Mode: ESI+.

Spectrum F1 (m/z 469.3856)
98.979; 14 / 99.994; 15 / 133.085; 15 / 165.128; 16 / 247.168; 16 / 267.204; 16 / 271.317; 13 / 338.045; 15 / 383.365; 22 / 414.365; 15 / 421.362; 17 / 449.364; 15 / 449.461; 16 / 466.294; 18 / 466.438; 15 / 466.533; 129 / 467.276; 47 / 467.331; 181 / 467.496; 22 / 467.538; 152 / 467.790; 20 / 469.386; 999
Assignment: Ion formula probably C26H54NaO5+. Another ion of the same compound would help confirm this. It comes off at 8.5 min.

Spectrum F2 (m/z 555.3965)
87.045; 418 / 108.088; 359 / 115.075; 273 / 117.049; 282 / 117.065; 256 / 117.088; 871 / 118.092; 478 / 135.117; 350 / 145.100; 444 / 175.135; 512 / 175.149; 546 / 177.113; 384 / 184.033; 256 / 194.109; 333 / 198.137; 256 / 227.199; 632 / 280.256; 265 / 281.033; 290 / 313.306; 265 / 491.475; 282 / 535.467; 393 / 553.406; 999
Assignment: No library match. Formula: undetermined. Small ions: 135.117 C10H15+, 117.065 C4H9N2O2+, 115.075 C6H11O2+, 87.045 C4H7O2+. It comes off at 8.5 min.

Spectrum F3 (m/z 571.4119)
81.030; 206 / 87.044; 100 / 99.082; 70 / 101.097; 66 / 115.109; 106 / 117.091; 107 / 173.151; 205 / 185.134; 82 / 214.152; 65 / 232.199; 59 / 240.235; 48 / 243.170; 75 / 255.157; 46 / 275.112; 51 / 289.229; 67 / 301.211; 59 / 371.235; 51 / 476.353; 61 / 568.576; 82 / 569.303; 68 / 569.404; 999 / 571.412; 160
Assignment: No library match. Formula: undetermined. Small ions: 101.097 C6H13O+, 87.044 C4H7O2+. It comes off at 8.5 min.

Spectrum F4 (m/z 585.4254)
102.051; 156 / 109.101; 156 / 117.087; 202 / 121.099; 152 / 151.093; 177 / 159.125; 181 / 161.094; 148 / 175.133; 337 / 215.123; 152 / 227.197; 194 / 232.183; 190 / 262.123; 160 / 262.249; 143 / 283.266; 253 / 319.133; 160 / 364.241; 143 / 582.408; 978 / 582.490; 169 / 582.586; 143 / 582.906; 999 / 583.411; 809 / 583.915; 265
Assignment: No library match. Formula: undetermined. Small ions: 109.101 C8H13+. It comes off at 8.5 min.

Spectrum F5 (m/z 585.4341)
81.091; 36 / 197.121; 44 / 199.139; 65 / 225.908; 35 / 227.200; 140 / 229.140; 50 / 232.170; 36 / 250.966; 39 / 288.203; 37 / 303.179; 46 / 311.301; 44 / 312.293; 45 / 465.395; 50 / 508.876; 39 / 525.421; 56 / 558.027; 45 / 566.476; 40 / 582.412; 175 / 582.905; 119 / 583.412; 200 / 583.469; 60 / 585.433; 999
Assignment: Ion formula probably C33H61O8+. This scan alone may not settle the call. It comes off at 8.5 min.

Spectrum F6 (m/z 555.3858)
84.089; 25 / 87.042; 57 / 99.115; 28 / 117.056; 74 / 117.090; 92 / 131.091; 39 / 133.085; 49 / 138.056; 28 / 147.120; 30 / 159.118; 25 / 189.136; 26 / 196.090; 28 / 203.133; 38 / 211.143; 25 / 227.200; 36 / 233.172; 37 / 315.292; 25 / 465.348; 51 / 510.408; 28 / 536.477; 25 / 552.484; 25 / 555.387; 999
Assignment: The ion is C29H56NaO8+. Another ion of the same compound would help confirm this. It comes off at 8.6 min.

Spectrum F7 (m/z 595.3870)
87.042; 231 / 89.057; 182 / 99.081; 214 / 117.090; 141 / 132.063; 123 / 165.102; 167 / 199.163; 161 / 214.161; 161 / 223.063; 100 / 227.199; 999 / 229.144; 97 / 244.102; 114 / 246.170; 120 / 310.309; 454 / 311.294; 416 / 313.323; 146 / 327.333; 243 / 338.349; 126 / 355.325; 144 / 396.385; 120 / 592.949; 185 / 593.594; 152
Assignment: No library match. Formula: undetermined. Small ions: 99.081 C6H11O+. It comes off at 8.6 min.

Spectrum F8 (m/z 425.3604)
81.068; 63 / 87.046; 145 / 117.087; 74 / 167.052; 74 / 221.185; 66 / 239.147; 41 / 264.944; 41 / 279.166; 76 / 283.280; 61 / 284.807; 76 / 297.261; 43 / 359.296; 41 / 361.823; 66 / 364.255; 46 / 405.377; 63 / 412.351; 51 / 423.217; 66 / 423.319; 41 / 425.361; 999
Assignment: Ion formula probably C26H49O4+. This scan alone may not settle the call. It comes off at 8.6 min.

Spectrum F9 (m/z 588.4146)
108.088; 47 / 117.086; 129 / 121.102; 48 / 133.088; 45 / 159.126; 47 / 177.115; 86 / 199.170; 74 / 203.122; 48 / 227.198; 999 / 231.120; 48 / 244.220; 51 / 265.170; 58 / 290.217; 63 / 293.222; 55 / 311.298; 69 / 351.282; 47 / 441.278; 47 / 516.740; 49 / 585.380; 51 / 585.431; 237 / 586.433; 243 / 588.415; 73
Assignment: Ion formula probably C31H58NO9+. This scan alone may not settle the call. Much of the strong signal is not assigned to this ion. It comes off at 8.6 min.

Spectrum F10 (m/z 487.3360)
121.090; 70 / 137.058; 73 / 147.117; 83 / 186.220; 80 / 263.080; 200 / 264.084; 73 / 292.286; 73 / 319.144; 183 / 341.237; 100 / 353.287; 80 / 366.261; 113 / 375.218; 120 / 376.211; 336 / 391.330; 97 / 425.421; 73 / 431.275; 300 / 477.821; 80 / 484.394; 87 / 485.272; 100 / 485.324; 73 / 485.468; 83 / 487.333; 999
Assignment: The ion is C30H48O3P+. This scan alone may not settle the call. It comes off at 8.6 min.

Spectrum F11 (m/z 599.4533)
87.042; 43 / 159.813; 12 / 168.101; 12 / 173.150; 12 / 175.099; 15 / 199.162; 17 / 227.201; 205 <C14H27O2+> / 234.176; 12 / 281.100; 12 <C14H17O6+> / 310.307; 12 / 331.301; 12 / 337.227; 13 / 364.725; 12 / 388.368; 15 / 445.679; 12 / 491.385; 13 / 521.635; 13 / 552.298; 13 / 570.758; 12 / 595.994; 12 / 597.424; 21 / 599.449; 999 <C34H63O8+ (precursor)>
Assignment: Ion formula probably C34H63O8+. This scan alone may not settle the call. It comes off at 8.6 min.

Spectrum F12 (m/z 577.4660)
117.094; 67 / 227.198; 594 / 228.202; 77 / 339.266; 48 / 339.325; 999 <C22H43O2+> / 340.328; 187 / 577.472; 112 <C32H65O8+ (precursor)>
Assignment: Ion formula probably C32H65O8+. This scan alone may not settle the call. It comes off at 8.6 min.
Ranked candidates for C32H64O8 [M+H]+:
  CCCCCCCCCCCCCCCCCC(=O)OCCCCOCCOCCOCCOCCOCCO, p=10%
  CCCCCCCCC=CCCCCCCCCOCCOCCOCCOCCOCCOCCOCCO, p=3%
  other, p=87%

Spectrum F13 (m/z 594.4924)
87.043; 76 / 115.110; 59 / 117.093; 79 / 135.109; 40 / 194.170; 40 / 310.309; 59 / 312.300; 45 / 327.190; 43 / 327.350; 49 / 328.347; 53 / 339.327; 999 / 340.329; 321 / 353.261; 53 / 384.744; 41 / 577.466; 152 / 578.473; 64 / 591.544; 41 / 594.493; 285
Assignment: Ion formula probably C32H68NO8+. Another ion of the same compound would help confirm this. Much of the strong signal is not assigned to this ion. It comes off at 8.7 min.

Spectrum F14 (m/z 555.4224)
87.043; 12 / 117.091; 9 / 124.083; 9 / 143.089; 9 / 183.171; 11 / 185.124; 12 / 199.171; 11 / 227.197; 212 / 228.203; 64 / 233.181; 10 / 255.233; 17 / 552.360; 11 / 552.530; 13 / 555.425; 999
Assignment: The ion is C30H60NaO7+. This scan alone may not settle the call. It comes off at 8.7 min.

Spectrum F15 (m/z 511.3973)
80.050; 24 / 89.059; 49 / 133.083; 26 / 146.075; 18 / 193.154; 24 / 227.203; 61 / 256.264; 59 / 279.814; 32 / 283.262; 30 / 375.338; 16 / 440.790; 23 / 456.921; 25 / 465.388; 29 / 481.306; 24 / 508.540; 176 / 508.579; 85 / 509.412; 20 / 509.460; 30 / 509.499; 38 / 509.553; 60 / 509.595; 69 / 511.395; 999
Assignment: Ion formula probably C28H56NaO6+. This scan alone may not settle the call. It comes off at 8.7 min.

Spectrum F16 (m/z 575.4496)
81.029; 53 / 86.059; 146 / 87.040; 56 / 117.091; 52 <C6H13O2+> / 171.139; 255 / 172.146; 53 / 175.132; 130 <C9H19O3+> / 199.169; 928 <C12H23O2+> / 200.175; 131 / 220.157; 54 / 227.199; 999 <C14H27O2+> / 228.206; 145 / 233.175; 75 <C12H25O4+> / 255.232; 113 <C16H31O2+> / 334.243; 77 / 336.250; 50 / 339.324; 205 <C22H43O2+> / 352.255; 50 / 417.247; 59 / 484.354; 53 / 524.327; 54 / 573.360; 77
Assignment: Ion formula probably C32H63O8+. It comes off at 8.7 min.
Ranked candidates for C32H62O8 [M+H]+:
  CCCCCCCCCCCC(=O)OCCOCCOCCOCCOCCOC(=O)CCCCCCCCC, p=46%
  other, p=54%

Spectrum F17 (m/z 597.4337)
87.043; 7 <C4H7O2+> / 115.110; 14 / 117.090; 7 <C6H13O2+> / 173.153; 9 <C10H21O2+> / 199.169; 6 <C12H23O2+> / 214.155; 11 / 228.201; 8 / 339.324; 14 <C22H43O2+> / 397.254; 5 <C20H38NaO6+> / 594.481; 6 / 597.434; 999 <C32H62NaO8+ (precursor)>
Assignment: Ion formula probably C32H62NaO8+. Another ion of the same compound would help confirm this. It comes off at 8.7 min.

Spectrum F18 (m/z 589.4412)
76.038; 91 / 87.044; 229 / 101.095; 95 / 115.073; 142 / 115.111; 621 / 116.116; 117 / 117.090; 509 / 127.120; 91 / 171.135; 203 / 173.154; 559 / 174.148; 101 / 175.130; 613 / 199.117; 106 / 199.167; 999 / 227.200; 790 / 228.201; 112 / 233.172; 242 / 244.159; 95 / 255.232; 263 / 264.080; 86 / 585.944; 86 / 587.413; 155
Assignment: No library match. Formula: undetermined. Small ions: 87.044 C4H7O2+, 76.038 C2H6NO2+. It comes off at 8.7 min.

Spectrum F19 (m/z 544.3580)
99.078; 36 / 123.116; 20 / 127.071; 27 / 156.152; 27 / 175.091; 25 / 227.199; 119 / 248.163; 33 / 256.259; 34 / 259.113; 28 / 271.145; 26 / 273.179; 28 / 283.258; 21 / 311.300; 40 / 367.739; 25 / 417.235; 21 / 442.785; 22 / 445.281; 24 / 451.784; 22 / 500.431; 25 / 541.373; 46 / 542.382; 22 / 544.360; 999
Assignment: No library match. Formula: undetermined. Small ions: 123.116 C9H15+. It comes off at 8.7 min.

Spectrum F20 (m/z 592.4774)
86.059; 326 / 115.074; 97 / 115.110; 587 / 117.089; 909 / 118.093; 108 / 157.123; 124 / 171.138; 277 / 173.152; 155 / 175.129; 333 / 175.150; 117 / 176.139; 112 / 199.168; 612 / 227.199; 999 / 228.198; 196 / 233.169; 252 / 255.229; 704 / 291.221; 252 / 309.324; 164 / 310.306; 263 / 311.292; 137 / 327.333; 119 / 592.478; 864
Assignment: Ion formula probably C32H66NO8+. Another ion of the same compound would help confirm this. It comes off at 8.7 min.

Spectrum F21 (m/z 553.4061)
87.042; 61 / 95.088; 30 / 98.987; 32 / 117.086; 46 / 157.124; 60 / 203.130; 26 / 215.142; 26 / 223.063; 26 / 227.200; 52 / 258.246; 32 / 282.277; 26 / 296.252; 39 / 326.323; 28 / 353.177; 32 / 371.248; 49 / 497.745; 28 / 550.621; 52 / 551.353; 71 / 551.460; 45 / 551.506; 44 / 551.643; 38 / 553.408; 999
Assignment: Ion formula probably C30H58NaO7+. Another ion of the same compound would help confirm this. It comes off at 8.8 min.

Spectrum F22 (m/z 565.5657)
117.090; 154 <C6H13O2+> / 134.078; 89 / 151.148; 128 <C11H19+> / 166.129; 86 / 172.130; 78 / 281.293; 172 <C18H37N2+> / 282.278; 704 <C18H36NO+> / 283.272; 154 / 284.259; 83 <C17H34NO2+> / 285.298; 138 / 300.291; 83 <C18H38NO2+> / 300.309; 83 / 310.309; 989 <C20H40NO+> / 311.287; 99 / 311.318; 117 / 328.331; 86 / 413.327; 94 / 495.316; 89 / 550.507; 81 / 562.319; 117 / 563.599; 115 / 565.568; 999 <C36H73N2O2+ (precursor)>
Assignment: Ion formula probably C36H73N2O2+. It comes off at 8.8 min.
Ranked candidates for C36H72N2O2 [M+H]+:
  N-[2-(hexadecanoylamino)ethyl]octadecanamide, CCCCCCCCCCCCCCCCCC(=O)NCCNC(=O)CCCCCCCCCCCCCCC, p=20%
  N-[4-(hexadecanoylamino)butyl]hexadecanamide, CCCCCCCCCCCCCCCC(=O)NCCCCNC(=O)CCCCCCCCCCCCCCC, p=8%
  other, p=72%

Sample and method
Species: Homo sapiens
Acquired on: maXis
Study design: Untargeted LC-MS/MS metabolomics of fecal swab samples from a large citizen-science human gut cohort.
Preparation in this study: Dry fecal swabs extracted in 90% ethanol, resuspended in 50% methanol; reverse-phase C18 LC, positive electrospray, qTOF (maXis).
Material: feces
Extract: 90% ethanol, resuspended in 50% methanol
Data set: AmericanGut3K dataset
